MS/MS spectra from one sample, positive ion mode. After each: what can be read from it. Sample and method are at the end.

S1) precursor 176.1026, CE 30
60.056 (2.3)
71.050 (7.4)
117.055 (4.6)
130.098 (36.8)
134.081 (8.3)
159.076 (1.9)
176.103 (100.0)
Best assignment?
Tentatively 5-Guanidino-2-hydroxypentanoic acid, N=C(N)NCCCC(O)C(=O)O (C6H13N3O3, [M+H]+). tR 638 s.
Chance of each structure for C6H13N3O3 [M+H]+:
5-Guanidino-2-hydroxypentanoic acid, N=C(N)NCCCC(O)C(=O)O: 61%
none of these: 39%
Fragment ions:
176.103 precursor
159.076 C6H11N2O3+ loss of NH3
134.081 C5H12NO3+ loss of CH2N2
130.098 C5H12N3O+ loss of CH2O2
117.055 C5H9O3+ loss of CH5N3
71.050 C4H7O+

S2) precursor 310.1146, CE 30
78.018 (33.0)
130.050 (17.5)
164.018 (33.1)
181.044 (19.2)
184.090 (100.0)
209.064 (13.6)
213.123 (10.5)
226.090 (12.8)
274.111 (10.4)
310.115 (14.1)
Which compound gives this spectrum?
Fragments with one fitting formula: 130.050 C5H8NO3+. No formula scored well. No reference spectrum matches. The spectrum may be mixed. tR 638 s.

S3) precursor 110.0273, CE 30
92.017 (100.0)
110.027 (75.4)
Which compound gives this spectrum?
[M+H]+ of C2H7NO2S; a weak lead is Hypotaurine, NCCS(=O)O or something close to it. tR 638 s.
Chance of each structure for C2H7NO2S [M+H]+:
Hypotaurine, NCCS(=O)O: 44%
C=S(=O)(O)NC: 5%
none of these: 51%
Fragment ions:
110.027 precursor
92.017 C2H6NOS+ loss of H2O

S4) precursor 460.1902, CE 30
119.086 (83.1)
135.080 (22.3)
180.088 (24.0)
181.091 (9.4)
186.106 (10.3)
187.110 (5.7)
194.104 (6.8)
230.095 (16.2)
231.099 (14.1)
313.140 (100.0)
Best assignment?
Fragments with one fitting formula: 135.080 C9H11O+, 119.086 C9H11+. No formula scored well. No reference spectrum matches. tR 639 s.

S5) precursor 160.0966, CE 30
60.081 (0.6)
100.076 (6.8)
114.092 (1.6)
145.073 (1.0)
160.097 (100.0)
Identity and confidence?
C7H14NO3+; most likely C7H13NO3 as [M+H]+. No structure assigned. tR 639 s.
Fragment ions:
160.097 precursor
114.092 C6H12NO+ loss of CH2O2
100.076 C5H10NO+ loss of C2H4O2
60.081 C3H10N+

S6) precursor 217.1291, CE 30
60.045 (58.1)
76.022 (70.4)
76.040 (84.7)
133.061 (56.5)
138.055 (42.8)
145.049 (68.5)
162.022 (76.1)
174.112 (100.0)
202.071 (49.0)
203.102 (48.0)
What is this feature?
Composition C8H17N4O3+; not identified further. Another ion of the same compound would help confirm this. tR 639 s.

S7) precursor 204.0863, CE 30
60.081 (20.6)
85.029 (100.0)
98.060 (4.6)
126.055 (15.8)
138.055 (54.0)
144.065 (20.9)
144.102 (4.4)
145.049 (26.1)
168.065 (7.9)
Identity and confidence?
Tentatively N-acetylglucosamine, CC(=O)NC1C(O)OC(CO)C(O)C1O (C8H15NO6, [M+H-H2O]+). Likely class: Organooxygen compounds. The spectrum may be mixed. tR 640 s.
Chance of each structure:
N-acetylglucosamine, CC(=O)NC1C(O)OC(CO)C(O)C1O as [M+H-H2O]+: 56%
N-Acetyl-glucopyranosylamine, CC(=O)NC1OC(CO)C(O)C(O)C1O as [M+H-H2O]+: 9%
CC1=NC2C(O1)OC(CO)C(O)C2O as [M+H]+: 3%
none of these: 32%
Fragment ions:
168.065 C8H10NO3+ loss of 2 H2O
145.049 C6H9O4+ loss of C2H5NO
144.065 C6H10NO3+ loss of C2H4O2
138.055 C7H8NO2+ loss of CH6O3
126.055 C6H8NO2+ loss of C2H6O3
98.060 C5H8NO+
85.029 C4H5O2+
60.081 C3H10N+

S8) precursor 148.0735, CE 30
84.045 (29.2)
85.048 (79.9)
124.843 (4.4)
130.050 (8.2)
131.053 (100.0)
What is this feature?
Fragments with one fitting formula: 84.045 C4H6NO+. Possible markers: 84.045 (glutamate or glutamine fragment). No formula scored well. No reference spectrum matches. The spectrum may be mixed. tR 643 s.

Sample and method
Organism or sample type: Mus musculus
Acquired on: Thermo Q Exactive HF-X Orbitrap
Run details: method: HILIC positive mode; genotype: hepatic Pptc7 knockout; extract: acetonitrile/methanol/water 4/4/2; treatment: fasting 18 h; material: Liver
Title: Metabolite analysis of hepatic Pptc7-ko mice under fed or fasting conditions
